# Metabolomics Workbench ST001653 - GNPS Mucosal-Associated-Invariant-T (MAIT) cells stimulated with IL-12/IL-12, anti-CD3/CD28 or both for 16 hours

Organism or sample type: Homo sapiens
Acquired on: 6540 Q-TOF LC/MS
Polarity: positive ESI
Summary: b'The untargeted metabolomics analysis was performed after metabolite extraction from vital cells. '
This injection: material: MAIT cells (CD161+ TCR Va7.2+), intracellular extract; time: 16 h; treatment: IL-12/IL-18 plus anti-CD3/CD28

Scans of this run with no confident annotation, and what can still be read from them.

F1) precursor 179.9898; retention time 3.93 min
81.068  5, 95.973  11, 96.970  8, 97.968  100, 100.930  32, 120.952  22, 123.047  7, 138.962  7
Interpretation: Likely inorganic or metal-containing ion.

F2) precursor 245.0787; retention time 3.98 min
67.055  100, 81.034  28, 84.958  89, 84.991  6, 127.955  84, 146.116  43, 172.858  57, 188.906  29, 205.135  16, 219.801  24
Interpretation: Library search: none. No confident formula.

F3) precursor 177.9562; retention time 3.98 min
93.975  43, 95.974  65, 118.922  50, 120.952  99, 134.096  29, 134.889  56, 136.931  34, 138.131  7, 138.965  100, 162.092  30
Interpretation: Likely inorganic or metal-containing ion.

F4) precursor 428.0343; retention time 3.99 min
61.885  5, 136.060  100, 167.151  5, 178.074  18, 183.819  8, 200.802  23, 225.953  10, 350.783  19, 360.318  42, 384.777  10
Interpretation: Tentatively Adenosine 3',5'-diphosphate, Nc1ncnc2c1ncn2C1OC(COP(=O)(O)O)C(OP(=O)(O)O)C1O or a related isomer (C10H15N5O10P2, [M+H]+). A better scan would help confirm this.
Possible structures for C10H15N5O10P2 [M+H]+ (probability): Adenosine 3',5'-diphosphate, Nc1ncnc2c1ncn2C1OC(COP(=O)(O)O)C(OP(=O)(O)O)C1O 0.10 | Adenosine 5'-diphosphate, Nc1ncnc2c1ncn2C1OC(COP(=O)(O)OP(=O)(O)O)C(O)C1O 0.04 | adenosine-2'-5'-diphosphate, Nc1ncnc2c1ncn2C1OC(COP(=O)(O)O)C(O)C1OP(=O)(O)O 0.04 | other 0.82

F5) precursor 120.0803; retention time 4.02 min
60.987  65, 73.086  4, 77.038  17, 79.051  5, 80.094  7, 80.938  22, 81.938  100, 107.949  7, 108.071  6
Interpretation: Ion formula probably C8H10N+. A better scan would help confirm this. Some main peaks are unassigned, so the spectrum may be mixed.

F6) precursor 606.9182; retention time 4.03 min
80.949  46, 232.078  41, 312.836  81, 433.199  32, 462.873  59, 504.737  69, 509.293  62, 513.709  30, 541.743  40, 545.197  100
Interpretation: Likely inorganic or metal-containing ion.

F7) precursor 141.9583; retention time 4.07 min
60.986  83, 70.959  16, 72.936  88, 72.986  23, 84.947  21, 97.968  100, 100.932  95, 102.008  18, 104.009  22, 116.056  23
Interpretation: Likely inorganic or metal-containing ion.

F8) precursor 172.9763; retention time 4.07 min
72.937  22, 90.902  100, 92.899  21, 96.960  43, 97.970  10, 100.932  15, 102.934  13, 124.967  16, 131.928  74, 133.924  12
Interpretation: Likely inorganic or metal-containing ion.
